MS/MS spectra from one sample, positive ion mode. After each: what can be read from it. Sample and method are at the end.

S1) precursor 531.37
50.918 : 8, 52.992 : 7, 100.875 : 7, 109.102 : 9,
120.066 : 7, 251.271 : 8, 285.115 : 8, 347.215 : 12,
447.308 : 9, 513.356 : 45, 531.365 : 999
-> Fragments with one fitting formula: 120.066 C4H10NO3+, 109.102 C8H13+. Eluted at 276 s.

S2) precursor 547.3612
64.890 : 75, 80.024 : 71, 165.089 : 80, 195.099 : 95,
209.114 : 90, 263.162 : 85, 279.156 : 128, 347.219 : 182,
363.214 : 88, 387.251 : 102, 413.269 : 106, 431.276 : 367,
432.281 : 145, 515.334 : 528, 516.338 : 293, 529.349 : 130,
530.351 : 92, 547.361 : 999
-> Fragments with one fitting formula: 80.024 C3H2N3+. Eluted at 276 s.

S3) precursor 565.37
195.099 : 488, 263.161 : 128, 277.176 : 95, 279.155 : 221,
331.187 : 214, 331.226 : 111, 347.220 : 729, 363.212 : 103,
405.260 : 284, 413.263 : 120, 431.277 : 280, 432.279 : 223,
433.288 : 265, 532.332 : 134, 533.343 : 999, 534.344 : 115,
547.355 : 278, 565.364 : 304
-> Not annotated. Eluted at 277 s.

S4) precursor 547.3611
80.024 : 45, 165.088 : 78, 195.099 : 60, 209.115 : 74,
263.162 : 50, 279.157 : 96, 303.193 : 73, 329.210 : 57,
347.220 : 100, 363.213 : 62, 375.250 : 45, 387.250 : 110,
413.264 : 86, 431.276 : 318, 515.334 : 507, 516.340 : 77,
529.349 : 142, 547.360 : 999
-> Fragments with one fitting formula: 80.024 C3H2N3+. Eluted at 277 s.

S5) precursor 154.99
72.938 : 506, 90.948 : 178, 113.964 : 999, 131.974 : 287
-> Reads as inorganic or metal-containing ion. Eluted at 277 s.

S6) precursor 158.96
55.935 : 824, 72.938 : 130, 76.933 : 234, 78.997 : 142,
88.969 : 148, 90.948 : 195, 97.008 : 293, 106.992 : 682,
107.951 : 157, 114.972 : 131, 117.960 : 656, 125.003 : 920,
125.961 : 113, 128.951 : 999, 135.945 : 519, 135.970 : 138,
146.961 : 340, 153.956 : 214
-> Probably not a sample metabolite as such: calcium adduct ion, CaC4H2NO2Na+. Eluted at 278 s.

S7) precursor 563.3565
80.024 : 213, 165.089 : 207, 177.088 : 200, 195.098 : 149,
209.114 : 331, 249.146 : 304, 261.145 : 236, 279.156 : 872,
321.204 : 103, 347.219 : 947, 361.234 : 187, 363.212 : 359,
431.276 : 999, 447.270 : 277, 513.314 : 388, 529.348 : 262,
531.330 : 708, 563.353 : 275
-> Fragments with one fitting formula: 80.024 C3H2N3+. Eluted at 278 s.

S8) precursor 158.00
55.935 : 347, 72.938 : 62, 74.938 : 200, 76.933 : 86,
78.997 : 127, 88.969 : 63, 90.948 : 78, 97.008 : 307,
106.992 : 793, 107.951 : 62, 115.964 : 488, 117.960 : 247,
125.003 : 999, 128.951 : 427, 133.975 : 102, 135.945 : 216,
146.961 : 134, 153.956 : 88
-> Reads as inorganic or metal-containing ion. Eluted at 279 s.

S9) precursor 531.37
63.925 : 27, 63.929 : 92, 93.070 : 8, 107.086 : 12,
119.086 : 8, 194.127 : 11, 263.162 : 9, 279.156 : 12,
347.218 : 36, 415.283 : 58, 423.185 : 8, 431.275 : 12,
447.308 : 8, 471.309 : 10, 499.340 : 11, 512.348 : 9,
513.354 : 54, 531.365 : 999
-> Fragments with one fitting formula: 119.086 C9H11+, 107.086 C8H11+, 93.070 C7H9+. Eluted at 279 s.

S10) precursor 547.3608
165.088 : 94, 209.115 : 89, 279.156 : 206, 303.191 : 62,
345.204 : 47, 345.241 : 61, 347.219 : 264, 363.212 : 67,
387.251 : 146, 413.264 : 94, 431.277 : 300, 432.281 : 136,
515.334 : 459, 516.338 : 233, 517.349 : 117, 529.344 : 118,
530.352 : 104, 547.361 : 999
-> Unknown. Eluted at 280 s.

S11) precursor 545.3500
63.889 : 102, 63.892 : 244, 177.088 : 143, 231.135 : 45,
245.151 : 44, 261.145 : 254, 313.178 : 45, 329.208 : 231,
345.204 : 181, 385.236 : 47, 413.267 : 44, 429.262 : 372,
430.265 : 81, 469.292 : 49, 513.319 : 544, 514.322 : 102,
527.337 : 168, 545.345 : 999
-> No annotation. Eluted at 280 s.

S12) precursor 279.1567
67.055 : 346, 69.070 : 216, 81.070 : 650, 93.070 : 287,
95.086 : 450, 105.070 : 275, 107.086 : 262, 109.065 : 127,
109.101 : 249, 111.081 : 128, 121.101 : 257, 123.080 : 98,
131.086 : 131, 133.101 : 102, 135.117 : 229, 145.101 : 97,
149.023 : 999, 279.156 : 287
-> Fragments with one fitting formula: 111.081 C7H11O+, 109.101 C8H13+, 107.086 C8H11+, 95.086 C7H11+, 93.070 C7H9+, 81.070 C6H9+, 69.070 C5H9+, 67.055 C5H7+. Eluted at 280 s.

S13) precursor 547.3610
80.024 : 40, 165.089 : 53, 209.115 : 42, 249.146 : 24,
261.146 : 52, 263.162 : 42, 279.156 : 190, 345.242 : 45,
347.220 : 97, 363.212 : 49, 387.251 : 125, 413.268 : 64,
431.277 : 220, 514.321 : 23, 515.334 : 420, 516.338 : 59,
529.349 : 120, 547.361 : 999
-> Fragments with one fitting formula: 80.024 C3H2N3+. Eluted at 280 s.

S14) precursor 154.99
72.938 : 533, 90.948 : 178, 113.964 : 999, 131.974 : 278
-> Reads as inorganic or metal-containing ion. Eluted at 280 s.

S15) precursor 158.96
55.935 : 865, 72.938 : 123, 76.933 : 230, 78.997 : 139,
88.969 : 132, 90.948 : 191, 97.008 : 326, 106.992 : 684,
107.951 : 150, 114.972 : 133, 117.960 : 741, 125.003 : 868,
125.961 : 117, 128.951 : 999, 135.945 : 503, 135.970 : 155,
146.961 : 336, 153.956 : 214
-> Probably not a sample metabolite as such: calcium adduct ion, CaC4H2NO2Na+. Eluted at 281 s.

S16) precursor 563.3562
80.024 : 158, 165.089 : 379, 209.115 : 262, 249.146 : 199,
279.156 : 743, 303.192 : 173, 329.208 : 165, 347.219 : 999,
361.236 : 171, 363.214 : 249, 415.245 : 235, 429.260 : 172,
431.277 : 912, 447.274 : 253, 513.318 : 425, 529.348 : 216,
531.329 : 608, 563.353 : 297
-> Fragments with one fitting formula: 80.024 C3H2N3+. Eluted at 282 s.

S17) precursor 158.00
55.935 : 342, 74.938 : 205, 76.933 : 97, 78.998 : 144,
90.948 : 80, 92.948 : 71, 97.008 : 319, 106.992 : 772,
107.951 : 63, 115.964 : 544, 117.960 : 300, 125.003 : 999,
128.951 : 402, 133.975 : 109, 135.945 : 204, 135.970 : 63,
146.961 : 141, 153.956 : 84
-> Reads as inorganic or metal-containing ion. Eluted at 282 s.

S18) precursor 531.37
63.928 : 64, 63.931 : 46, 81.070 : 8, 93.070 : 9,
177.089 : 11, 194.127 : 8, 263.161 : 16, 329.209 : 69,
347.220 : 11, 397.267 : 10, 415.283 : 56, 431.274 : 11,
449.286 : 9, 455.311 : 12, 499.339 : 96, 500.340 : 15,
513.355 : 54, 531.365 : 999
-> Fragments with one fitting formula: 93.070 C7H9+, 81.070 C6H9+. Eluted at 283 s.

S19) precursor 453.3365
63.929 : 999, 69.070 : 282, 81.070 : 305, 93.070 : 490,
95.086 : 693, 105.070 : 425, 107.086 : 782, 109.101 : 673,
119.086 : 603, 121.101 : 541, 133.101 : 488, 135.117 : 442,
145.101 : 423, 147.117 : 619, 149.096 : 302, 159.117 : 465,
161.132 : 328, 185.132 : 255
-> Fragments with one fitting formula: 159.117 C12H15+, 145.101 C11H13+, 119.086 C9H11+, 109.101 C8H13+, 107.086 C8H11+, 105.070 C8H9+, 95.086 C7H11+, 93.070 C7H9+. Eluted at 283 s.

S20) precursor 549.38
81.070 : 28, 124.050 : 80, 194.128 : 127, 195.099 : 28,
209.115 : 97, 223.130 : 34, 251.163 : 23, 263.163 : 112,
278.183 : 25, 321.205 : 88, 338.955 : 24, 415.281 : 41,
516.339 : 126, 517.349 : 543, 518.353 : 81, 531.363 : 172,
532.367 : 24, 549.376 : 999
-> Fragments with one fitting formula: 124.050 C5H6N3O+, 81.070 C6H9+. Eluted at 283 s.

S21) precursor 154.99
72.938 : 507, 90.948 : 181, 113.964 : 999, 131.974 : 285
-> Reads as inorganic or metal-containing ion. Eluted at 284 s.

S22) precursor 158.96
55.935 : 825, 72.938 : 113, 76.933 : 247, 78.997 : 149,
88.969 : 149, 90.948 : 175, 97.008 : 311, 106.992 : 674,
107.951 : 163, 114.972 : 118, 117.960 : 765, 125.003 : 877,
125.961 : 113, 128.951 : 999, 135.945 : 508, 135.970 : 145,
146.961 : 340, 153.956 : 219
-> Probably not a sample metabolite as such: calcium adduct ion, CaC4H2NO2Na+. Eluted at 285 s.

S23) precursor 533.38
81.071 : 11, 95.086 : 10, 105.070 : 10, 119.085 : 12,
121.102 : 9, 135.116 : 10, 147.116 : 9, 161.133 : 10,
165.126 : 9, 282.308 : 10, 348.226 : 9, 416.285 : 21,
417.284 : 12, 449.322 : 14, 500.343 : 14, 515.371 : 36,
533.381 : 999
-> Fragments with one fitting formula: 161.133 C12H17+, 119.085 C9H11+, 105.070 C8H9+, 95.086 C7H11+, 81.071 C6H9+. Eluted at 285 s.

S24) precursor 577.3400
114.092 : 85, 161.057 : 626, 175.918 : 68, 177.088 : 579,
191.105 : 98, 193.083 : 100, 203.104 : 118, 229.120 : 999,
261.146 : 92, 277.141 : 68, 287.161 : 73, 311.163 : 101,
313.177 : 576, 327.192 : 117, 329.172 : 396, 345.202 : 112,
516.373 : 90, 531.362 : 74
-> Fragments with one fitting formula: 114.092 C6H12NO+. Eluted at 286 s.

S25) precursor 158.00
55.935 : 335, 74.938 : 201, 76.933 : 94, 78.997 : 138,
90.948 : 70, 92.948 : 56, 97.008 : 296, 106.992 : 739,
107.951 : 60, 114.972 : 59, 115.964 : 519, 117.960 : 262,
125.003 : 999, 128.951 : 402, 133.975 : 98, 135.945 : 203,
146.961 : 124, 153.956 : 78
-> Reads as inorganic or metal-containing ion. Eluted at 286 s.

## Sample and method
Source: Euphorbiaceae
MS platform: Q-Exactive Plus
Preparation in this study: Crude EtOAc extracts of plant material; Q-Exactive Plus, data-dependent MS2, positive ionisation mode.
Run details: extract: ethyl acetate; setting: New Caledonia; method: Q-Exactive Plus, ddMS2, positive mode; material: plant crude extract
Project: New Caledonian Euphorbiaceae part1
